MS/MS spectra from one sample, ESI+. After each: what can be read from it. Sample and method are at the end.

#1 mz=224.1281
100.9277  16%
100.9549  11%
102.0480  16%
103.0541  100% "C8H7+"
105.0632  15%
113.9424  14%
116.9976  11%
118.9192  8%
119.0500  16% "C8H7O+"
122.0981  10%
123.0368  11%
134.8866  9%
151.0566  10%
182.0815  9% "C9H12NO3+ (C3H6 lost)"
Interpretation: Ion formula probably C12H18NO3+. (p = 0.84). It comes off at 8.4 min.

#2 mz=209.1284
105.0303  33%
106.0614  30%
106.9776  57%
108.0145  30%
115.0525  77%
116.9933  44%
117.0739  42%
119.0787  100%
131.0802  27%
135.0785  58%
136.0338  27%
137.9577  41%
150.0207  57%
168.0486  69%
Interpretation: Ion formula probably C11H17N2O2+. Much of the strong signal is not assigned to this ion. It comes off at 8.2 min.

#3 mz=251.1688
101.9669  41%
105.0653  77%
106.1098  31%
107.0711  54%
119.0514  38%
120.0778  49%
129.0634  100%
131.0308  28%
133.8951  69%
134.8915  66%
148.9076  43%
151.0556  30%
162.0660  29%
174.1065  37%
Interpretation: Formula: undetermined. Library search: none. It comes off at 8.2 min.

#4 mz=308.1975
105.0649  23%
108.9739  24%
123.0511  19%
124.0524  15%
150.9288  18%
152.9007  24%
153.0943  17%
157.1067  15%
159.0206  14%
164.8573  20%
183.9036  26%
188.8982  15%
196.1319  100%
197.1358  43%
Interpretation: Ion formula probably C16H26N3O3+. Much of the strong signal is not assigned to this ion. It comes off at 8.3 min.

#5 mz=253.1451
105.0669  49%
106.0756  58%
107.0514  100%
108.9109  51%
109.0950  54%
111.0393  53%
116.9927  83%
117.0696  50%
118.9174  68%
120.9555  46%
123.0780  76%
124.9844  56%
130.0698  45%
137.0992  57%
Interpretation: Fragments with one fitting formula: 117.0696 C9H9+. Formula: undetermined. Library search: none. It comes off at 8.3 min.

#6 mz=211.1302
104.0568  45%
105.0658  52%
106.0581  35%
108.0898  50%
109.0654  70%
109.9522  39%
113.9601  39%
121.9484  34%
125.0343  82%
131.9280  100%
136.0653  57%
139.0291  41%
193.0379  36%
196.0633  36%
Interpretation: Formula: undetermined. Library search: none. It comes off at 8.1 min.

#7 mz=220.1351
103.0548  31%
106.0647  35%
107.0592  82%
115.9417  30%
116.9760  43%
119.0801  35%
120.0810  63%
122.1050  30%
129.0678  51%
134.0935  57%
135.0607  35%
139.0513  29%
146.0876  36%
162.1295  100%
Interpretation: Fragments with one fitting formula: 120.0810 C8H10N+, 103.0548 C8H7+. Formula: undetermined. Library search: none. It comes off at 8.2 min.

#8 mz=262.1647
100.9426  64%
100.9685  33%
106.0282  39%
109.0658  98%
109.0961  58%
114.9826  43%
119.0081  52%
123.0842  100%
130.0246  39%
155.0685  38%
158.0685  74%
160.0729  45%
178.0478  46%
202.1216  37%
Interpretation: Ion formula probably C12H24NO5+. Another ion of the same compound would help confirm this. Much of the strong signal is not assigned to this ion. It comes off at 8.3 min.

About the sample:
Listed for the study as a whole: rat, mouse
MS platform: 6530 QTOF/MS
Preparation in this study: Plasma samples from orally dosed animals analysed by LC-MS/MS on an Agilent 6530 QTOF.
Time: 4 h
Material: plasma
Title: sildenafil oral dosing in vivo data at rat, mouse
Tags: sildenafil, in vivo, oral dosing, rat, mouse
MassIVE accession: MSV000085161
